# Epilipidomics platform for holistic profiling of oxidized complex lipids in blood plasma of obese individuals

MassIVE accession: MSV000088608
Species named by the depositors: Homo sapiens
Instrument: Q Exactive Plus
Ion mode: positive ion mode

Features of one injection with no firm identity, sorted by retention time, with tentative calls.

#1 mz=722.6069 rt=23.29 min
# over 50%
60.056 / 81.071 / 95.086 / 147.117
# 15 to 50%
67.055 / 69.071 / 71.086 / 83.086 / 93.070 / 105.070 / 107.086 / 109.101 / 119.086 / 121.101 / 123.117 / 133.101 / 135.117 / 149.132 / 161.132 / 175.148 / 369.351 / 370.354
Probably CE 20:4;O2, C47H76O4, as [M+NH4]+. This scan alone may not settle the call.
Peak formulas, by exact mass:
175.148 C13H19+
119.086 C9H11+
109.101 C8H13+
107.086 C8H11+
105.070 C8H9+
95.086 C7H11+
93.070 C7H9+
83.086 C6H11+
81.071 C6H9+
71.086 C5H11+
69.071 C5H9+
67.055 C5H7+

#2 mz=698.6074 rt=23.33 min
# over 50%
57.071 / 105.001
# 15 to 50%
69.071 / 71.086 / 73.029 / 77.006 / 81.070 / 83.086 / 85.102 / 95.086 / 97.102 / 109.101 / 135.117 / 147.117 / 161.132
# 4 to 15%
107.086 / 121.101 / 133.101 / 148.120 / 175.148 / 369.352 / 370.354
Ion formula probably C45H80NO4+. The call may need more than this one scan.
Peak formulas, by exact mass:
175.148 C13H19+
109.101 C8H13+
107.086 C8H11+
97.102 C7H13+
95.086 C7H11+
85.102 C6H13+
83.086 C6H11+
81.070 C6H9+
73.029 C3H5O2+
71.086 C5H11+
69.071 C5H9+
57.071 C4H9+

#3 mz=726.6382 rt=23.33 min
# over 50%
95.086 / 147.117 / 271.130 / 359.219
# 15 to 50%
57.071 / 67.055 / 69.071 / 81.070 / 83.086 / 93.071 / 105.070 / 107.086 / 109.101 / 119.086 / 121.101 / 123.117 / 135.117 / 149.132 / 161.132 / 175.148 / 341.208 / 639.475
Ion formula probably C47H84NO4+.
Peak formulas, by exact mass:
119.086 C9H11+
109.101 C8H13+
107.086 C8H11+
105.070 C8H9+
95.086 C7H11+
93.071 C7H9+
83.086 C6H11+
81.070 C6H9+
69.071 C5H9+
67.055 C5H7+
57.071 C4H9+

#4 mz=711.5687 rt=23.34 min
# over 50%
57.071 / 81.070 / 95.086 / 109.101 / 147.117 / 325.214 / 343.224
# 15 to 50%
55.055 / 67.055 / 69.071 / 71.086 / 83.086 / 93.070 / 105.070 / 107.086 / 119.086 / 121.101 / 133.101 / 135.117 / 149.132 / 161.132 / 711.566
Ion formula probably C47H76NaO3+.
Peak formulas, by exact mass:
711.566 C47H76NaO3+ (precursor)
119.086 C9H11+
109.101 C8H13+
107.086 C8H11+
105.070 C8H9+
95.086 C7H11+
93.070 C7H9+
83.086 C6H11+
81.070 C6H9+
71.086 C5H11+
69.071 C5H9+
67.055 C5H7+
57.071 C4H9+
55.055 C4H7+

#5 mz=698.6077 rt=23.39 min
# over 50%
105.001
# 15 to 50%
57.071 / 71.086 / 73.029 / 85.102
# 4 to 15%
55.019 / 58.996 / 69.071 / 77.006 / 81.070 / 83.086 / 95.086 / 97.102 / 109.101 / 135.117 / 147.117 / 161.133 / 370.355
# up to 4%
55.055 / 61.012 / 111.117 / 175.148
Ion formula probably C45H80NO4+. This scan alone may not settle the call.
Peak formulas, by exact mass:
109.101 C8H13+
97.102 C7H13+
95.086 C7H11+
85.102 C6H13+
83.086 C6H11+
81.070 C6H9+
73.029 C3H5O2+
71.086 C5H11+
69.071 C5H9+
57.071 C4H9+
55.019 C3H3O+

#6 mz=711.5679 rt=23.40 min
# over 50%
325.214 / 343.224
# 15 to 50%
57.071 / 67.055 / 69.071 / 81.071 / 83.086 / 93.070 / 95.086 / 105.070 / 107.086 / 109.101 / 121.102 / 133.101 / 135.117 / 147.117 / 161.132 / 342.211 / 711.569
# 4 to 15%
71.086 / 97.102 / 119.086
Ion formula probably C47H76NaO3+.
Peak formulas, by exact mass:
711.569 C47H76NaO3+ (precursor)
119.086 C9H11+
109.101 C8H13+
107.086 C8H11+
105.070 C8H9+
97.102 C7H13+
95.086 C7H11+
93.070 C7H9+
83.086 C6H11+
81.071 C6H9+
71.086 C5H11+
69.071 C5H9+
67.055 C5H7+
57.071 C4H9+

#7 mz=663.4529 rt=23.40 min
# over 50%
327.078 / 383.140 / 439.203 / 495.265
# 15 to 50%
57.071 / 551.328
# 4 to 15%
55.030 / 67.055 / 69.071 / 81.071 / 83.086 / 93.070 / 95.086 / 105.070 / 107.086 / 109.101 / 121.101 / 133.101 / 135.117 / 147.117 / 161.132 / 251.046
Ion formula probably C42H64O4P+.

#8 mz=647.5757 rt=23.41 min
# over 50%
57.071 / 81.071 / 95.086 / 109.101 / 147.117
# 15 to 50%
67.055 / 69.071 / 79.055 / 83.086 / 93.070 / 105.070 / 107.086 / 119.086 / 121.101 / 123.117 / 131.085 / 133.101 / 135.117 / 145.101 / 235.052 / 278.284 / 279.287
Tentatively the lipid CE 18:3 (C45H74O2, [M+H]+).
Peak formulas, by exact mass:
145.101 C11H13+
131.085 C10H11+
119.086 C9H11+
109.101 C8H13+
107.086 C8H11+
105.070 C8H9+
95.086 C7H11+
93.070 C7H9+
83.086 C6H11+
81.071 C6H9+
79.055 C6H7+
69.071 C5H9+
67.055 C5H7+
57.071 C4H9+
